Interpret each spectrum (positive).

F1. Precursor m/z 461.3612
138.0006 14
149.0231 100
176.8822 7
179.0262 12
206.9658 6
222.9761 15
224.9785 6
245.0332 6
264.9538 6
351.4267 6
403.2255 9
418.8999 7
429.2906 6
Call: C29H49O4+; most likely C29H48O4 as [M+H]+. No structure assigned. Likely class: Benzene and substituted derivatives. A better scan would help confirm this. (p = 0.74). tR 82.2 min.
Chance of each structure for C29H48O4 [M+H]+: 1-O-decyl 2-O-undecyl benzene-1,2-dicarboxylate, CCCCCCCCCCCOC(=O)c1ccccc1C(=O)OCCCCCCCCCC: 0.07; 2-henicosoxycarbonylbenzoic acid, CCCCCCCCCCCCCCCCCCCCCOC(=O)c1ccccc1C(=O)O: 0.07; 1-O-butyl 2-O-heptadecyl benzene-1,2-dicarboxylate, CCCCCCCCCCCCCCCCCOC(=O)c1ccccc1C(=O)OCCCC: 0.03; other: 0.83

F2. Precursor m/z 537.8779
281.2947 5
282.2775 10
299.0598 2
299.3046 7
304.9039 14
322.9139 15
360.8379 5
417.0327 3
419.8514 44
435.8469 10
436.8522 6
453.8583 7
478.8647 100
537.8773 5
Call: Reads as inorganic or metal-containing ion. (p = 0.80). tR 82.2 min.

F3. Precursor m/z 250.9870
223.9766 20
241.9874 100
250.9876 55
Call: Reads as inorganic or metal-containing ion. (p = 0.80). tR 82.3 min.

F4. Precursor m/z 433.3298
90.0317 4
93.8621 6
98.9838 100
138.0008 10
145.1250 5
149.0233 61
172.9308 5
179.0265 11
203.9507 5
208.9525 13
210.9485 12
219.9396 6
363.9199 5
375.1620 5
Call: Ion formula probably C27H45O4+. Much of the strong signal is not assigned to this ion. tR 82.6 min.

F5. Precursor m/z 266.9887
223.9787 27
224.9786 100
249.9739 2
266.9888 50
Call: Reads as inorganic or metal-containing ion. (p = 0.80). tR 82.7 min.

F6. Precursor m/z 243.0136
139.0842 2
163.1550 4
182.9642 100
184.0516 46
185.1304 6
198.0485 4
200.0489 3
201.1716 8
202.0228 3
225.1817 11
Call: Reads as inorganic or metal-containing ion. A better scan would help confirm this. (p = 0.78). tR 82.8 min.

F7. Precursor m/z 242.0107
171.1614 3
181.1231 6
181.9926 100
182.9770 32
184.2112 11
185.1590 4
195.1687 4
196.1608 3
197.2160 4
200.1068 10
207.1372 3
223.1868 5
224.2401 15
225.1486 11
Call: Reads as inorganic or metal-containing ion. A better scan would help confirm this. (p = 0.78). tR 83.0 min.

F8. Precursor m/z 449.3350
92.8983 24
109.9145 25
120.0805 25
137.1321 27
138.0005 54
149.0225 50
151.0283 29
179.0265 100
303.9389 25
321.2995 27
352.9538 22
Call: By mass alone: 137.1321 C10H17+, 120.0805 C8H10N+. tR 83.0 min.

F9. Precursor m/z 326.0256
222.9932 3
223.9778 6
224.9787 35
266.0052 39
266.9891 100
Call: Mass differences fit C2H4O2 to 266.0052. Formula candidates: C14H7F3NO5+ 0.17. tR 83.0 min.

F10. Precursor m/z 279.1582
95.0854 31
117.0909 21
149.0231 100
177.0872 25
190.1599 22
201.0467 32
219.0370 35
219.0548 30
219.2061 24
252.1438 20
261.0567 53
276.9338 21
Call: Fragments: 149.0231 C8H5O3+, 95.0854 C7H11+. C16H23O4+; most likely C16H22O4 as [M+H]+. No structure assigned. tR 83.1 min.

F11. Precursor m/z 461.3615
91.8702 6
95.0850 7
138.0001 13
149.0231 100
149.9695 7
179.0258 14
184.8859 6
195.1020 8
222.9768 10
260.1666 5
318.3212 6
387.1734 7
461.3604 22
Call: Main product ions: 195.1020 C11H15O3+, 149.0231 C8H5O3+. C29H49O4+; most likely C29H48O4 as [M+H]+. No structure assigned. Likely class: Benzene and substituted derivatives. (p = 0.83). tR 83.2 min.
Chance of each structure for C29H48O4 [M+H]+: 1-O-decyl 2-O-undecyl benzene-1,2-dicarboxylate, CCCCCCCCCCCOC(=O)c1ccccc1C(=O)OCCCCCCCCCC: 0.15; 2-henicosoxycarbonylbenzoic acid, CCCCCCCCCCCCCCCCCCCCCOC(=O)c1ccccc1C(=O)O: 0.05; 1-O-octyl 2-O-tridecyl benzene-1,2-dicarboxylate, CCCCCCCCCCCCCOC(=O)c1ccccc1C(=O)OCCCCCCCC: 0.04; other: 0.76

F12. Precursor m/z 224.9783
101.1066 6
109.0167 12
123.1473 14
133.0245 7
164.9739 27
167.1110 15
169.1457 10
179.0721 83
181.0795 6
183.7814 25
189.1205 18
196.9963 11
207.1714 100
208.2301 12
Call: Unassigned. tR 83.3 min.

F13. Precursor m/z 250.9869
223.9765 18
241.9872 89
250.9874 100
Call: Reads as inorganic or metal-containing ion. A better scan would help confirm this. (p = 0.72). tR 83.4 min.

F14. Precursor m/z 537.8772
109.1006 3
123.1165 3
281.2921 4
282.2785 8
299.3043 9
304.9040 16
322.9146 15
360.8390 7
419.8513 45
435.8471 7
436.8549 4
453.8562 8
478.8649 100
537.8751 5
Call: Reads as inorganic or metal-containing ion. (p = 0.80). tR 83.4 min.

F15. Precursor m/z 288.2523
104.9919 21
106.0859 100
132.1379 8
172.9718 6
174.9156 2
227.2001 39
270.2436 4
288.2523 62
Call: Peaks explained: 227.2001 C14H27O2+, 106.0859 C4H12NO2+. Likely Lauryl diethanolamide, CCCCCCCCCCCC(=O)N(CCO)CCO or a close isomer (C16H33NO3, [M+H]+). Likely class: Fatty Acyls. (p = 0.81). tR 83.6 min.
Chance of each structure for C16H33NO3 [M+H]+: Lauryl diethanolamide, CCCCCCCCCCCC(=O)N(CCO)CCO: 0.42; other: 0.58

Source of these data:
Organism: Papio anubis
Instrument: LTQ Orbitrap Velos (Thermo Scientific)
Sample metadata: material: fetal cardiac tissue
Project: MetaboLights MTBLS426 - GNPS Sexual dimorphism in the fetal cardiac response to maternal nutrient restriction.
